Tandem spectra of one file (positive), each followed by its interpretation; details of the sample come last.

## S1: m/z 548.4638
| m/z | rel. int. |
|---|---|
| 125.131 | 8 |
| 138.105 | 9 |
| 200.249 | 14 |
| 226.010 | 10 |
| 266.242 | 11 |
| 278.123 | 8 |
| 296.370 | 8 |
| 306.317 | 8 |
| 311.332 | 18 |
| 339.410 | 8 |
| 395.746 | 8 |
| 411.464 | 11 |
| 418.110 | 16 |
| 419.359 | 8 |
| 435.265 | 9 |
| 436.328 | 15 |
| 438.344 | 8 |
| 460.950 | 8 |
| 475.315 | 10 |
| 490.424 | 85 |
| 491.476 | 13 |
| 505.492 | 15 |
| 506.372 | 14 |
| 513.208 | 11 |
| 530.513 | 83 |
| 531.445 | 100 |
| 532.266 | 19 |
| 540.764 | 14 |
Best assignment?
Tentative composition C34H62NO4+. Elutes at 76.7 min.

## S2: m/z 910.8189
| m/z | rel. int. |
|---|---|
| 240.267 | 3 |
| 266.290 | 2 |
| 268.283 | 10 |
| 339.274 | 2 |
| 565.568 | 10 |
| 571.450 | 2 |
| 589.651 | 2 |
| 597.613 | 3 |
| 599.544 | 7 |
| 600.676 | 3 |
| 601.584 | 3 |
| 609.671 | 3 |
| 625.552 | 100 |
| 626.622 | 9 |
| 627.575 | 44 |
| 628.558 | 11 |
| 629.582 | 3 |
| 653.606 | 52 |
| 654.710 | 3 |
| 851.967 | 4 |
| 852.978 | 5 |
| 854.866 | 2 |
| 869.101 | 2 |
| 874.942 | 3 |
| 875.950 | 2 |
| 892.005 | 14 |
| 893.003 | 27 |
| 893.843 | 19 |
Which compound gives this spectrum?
Tentative composition C59H108NO5+. This scan alone may not settle the call. Elutes at 73.0 min.
Peaks: 653.606 C41H81O5+; 626.622 C43H80NO+; 625.552 C42H73O3+; 565.568 C41H73+

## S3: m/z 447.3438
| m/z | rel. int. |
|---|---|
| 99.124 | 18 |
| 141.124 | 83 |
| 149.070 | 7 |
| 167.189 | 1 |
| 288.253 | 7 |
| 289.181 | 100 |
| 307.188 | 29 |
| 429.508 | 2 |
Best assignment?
Tentative composition C28H47O4+. Elutes at 72.6 min.

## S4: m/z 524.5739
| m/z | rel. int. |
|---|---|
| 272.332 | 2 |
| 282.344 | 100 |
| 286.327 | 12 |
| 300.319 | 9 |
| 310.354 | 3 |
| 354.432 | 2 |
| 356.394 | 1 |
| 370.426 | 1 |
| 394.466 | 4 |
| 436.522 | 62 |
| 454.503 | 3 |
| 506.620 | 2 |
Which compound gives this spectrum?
Composition C35H74NO+; not identified further. This scan alone may not settle the call. Much of the strong signal is not assigned to this ion. Elutes at 72.8 min.

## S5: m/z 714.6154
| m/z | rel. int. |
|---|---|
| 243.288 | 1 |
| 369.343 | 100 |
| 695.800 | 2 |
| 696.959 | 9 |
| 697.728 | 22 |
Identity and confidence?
Tentative composition C49H80NO2+. Much of the strong signal is not assigned to this ion. Elutes at 72.4 min.

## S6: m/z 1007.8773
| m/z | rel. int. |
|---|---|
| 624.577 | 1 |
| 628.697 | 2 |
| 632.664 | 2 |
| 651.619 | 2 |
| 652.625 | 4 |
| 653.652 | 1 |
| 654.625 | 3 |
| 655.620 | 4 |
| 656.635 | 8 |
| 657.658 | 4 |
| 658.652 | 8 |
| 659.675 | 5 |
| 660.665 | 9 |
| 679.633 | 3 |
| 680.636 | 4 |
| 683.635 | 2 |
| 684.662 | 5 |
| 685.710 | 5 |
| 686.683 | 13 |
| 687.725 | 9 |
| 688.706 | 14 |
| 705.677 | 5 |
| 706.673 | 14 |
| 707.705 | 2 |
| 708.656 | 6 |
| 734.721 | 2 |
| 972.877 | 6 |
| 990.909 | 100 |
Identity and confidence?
Tentative composition C65H116NO6+. The selected precursor is its M+1 isotope peak. Elutes at 72.8 min.

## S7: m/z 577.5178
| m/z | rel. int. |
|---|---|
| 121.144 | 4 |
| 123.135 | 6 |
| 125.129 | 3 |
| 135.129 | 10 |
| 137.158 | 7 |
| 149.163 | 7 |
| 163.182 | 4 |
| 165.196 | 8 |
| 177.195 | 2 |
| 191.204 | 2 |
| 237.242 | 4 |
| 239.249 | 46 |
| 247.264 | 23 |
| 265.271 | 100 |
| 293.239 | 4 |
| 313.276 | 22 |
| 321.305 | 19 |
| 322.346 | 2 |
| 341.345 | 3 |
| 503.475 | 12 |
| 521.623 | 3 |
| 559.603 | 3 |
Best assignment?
Composition C37H69O4+; not identified further. This scan alone may not settle the call. Elutes at 72.1 min.

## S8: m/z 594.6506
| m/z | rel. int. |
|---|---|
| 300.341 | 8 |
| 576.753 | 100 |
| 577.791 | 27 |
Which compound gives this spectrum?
Tentative composition C40H84NO+. Elutes at 71.3 min.

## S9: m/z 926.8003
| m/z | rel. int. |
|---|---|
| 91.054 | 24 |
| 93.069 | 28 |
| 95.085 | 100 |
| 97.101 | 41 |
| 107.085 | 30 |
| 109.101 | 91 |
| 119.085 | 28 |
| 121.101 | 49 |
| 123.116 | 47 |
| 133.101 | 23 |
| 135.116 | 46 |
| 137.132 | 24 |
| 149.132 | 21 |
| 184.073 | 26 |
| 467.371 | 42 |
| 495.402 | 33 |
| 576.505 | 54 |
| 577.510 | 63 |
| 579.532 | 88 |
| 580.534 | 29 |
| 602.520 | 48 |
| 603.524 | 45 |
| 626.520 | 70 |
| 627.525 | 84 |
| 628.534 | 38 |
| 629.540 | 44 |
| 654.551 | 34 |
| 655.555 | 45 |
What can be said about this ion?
Tentative composition C59H106NO6+. Elutes at 71.1 min.

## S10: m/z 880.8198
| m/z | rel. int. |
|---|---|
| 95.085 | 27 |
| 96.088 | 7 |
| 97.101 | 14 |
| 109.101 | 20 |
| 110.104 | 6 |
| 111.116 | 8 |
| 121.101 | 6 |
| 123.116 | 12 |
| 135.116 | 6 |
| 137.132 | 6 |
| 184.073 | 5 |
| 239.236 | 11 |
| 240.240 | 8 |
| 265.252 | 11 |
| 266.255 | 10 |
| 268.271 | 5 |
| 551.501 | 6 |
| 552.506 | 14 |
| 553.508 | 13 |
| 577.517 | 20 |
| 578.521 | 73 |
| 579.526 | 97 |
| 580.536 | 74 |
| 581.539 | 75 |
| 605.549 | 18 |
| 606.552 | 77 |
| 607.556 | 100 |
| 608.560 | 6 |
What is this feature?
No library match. No confident formula. Low-mass fragments fit 137.132 C10H17+, 135.116 C10H15+, 123.116 C9H15+, 121.101 C9H13+, 111.116 C8H15+, 109.101 C8H13+, 97.101 C7H13+, 95.085 C7H11+. Elutes at 72.7 min.

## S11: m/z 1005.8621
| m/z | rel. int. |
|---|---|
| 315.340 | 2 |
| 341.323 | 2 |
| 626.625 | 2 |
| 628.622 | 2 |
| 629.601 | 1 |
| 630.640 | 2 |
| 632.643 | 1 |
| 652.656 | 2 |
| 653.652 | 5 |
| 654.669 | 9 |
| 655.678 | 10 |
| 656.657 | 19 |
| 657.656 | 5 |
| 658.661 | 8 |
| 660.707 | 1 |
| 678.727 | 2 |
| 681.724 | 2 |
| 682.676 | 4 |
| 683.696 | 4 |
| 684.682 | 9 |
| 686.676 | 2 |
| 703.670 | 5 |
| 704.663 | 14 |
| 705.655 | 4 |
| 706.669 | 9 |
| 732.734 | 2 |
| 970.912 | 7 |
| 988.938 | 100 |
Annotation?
Tentative composition C65H114NO6+. The selected precursor is its M+1 isotope peak. Elutes at 72.3 min.

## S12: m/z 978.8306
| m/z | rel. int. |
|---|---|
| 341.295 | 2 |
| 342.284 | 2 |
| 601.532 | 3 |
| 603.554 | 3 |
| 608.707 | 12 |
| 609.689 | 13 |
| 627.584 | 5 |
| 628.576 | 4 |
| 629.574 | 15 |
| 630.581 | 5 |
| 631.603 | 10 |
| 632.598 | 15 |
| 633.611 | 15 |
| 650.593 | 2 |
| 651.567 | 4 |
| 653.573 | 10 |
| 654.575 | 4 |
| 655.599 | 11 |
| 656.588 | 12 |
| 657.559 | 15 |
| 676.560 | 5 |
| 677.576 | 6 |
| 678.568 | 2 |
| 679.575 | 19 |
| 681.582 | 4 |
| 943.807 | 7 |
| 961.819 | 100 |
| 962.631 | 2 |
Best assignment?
Tentative composition C63H110NO6+. The selected precursor is its M+2 isotope peak. Elutes at 71.9 min.

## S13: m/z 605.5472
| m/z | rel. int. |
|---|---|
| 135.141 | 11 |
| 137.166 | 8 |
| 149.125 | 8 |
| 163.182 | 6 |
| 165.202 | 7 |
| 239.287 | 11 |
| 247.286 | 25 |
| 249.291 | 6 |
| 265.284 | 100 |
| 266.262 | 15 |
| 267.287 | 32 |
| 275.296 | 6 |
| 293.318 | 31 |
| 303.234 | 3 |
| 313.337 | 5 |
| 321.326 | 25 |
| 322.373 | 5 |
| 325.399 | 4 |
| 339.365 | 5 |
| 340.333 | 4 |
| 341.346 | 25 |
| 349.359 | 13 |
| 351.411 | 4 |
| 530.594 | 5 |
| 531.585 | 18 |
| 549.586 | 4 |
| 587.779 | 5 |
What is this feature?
Composition C39H73O4+; not identified further. This scan alone may not settle the call. Elutes at 72.8 min.

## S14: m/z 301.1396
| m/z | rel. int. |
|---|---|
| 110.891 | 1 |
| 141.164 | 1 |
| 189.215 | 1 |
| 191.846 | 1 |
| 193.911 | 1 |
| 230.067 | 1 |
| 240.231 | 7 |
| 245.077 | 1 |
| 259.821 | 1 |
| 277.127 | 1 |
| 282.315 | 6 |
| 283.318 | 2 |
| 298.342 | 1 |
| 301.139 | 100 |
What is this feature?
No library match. No confident formula. Precursor loses C4H8 to 245.077. Low-mass fragments fit 141.164 C10H21+. Elutes at 78.1 min.

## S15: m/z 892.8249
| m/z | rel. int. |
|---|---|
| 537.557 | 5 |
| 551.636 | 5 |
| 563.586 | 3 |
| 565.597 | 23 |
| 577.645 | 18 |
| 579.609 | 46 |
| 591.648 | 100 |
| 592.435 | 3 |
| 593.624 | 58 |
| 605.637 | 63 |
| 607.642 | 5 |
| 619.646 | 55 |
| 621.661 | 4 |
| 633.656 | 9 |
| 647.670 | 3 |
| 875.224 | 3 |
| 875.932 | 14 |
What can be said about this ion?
Composition C56H110NO6+; not identified further. This scan alone may not settle the call. Elutes at 73.0 min.

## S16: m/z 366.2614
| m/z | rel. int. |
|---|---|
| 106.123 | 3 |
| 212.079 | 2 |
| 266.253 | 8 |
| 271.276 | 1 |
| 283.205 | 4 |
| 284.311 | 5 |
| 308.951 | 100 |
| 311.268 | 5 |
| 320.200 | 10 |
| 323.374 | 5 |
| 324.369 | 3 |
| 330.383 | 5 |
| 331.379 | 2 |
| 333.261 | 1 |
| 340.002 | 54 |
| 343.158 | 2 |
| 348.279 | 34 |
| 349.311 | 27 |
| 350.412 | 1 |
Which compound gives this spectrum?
Tentative composition C21H36NO4+. This scan alone may not settle the call. Much of the strong signal is not assigned to this ion. Elutes at 77.1 min.

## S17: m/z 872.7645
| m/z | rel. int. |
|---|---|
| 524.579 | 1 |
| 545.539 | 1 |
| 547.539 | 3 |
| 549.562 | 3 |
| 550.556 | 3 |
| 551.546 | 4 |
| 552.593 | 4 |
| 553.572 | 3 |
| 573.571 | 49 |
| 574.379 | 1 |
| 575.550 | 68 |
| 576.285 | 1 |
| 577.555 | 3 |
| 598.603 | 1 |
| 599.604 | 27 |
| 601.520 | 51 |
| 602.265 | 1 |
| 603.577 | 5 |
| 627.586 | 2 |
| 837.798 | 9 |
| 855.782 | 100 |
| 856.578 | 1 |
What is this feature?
Tentative composition C55H102NO6+. Elutes at 70.7 min.

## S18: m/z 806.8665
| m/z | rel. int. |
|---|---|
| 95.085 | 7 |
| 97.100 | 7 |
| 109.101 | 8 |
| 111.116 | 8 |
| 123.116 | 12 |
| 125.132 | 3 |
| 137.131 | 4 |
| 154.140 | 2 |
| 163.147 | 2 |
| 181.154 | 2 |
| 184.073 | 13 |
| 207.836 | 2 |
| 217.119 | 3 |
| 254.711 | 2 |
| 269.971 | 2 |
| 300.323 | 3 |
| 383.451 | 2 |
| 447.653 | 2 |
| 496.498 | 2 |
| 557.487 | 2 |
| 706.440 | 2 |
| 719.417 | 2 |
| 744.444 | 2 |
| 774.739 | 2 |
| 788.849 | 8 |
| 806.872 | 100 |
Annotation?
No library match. No confident formula. Low-mass fragments fit 163.147 C12H19+, 137.131 C10H17+, 125.132 C9H17+, 123.116 C9H15+, 111.116 C8H15+, 109.101 C8H13+, 97.100 C7H13+, 95.085 C7H11+. Elutes at 72.5 min.

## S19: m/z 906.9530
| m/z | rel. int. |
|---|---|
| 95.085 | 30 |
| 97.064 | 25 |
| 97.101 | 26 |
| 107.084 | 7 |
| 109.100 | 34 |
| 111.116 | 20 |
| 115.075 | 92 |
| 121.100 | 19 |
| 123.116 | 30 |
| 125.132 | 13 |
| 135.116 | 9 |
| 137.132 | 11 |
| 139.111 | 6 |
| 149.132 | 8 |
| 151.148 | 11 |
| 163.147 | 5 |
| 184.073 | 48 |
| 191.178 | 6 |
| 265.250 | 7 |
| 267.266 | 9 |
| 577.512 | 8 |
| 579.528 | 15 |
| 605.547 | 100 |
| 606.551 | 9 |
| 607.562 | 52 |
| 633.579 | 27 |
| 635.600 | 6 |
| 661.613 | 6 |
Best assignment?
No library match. No confident formula. Low-mass fragments fit 151.148 C11H19+, 149.132 C11H17+, 139.111 C9H15O+, 137.132 C10H17+, 135.116 C10H15+, 125.132 C9H17+, 123.116 C9H15+, 121.100 C9H13+, 111.116 C8H15+, 109.100 C8H13+, 107.084 C8H11+, 97.101 C7H13+, 95.085 C7H11+. Elutes at 73.8 min.

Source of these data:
Sample origin: Homo sapiens
Mass spectrometer: LTQ Orbitrap Velos
Study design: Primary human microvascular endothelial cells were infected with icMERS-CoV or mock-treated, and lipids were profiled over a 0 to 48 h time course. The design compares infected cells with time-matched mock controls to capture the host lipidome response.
Treatment: icMERS-CoV infection
Extract: MPLEx chloroform phase (lipids)
Time: 36 h
Material: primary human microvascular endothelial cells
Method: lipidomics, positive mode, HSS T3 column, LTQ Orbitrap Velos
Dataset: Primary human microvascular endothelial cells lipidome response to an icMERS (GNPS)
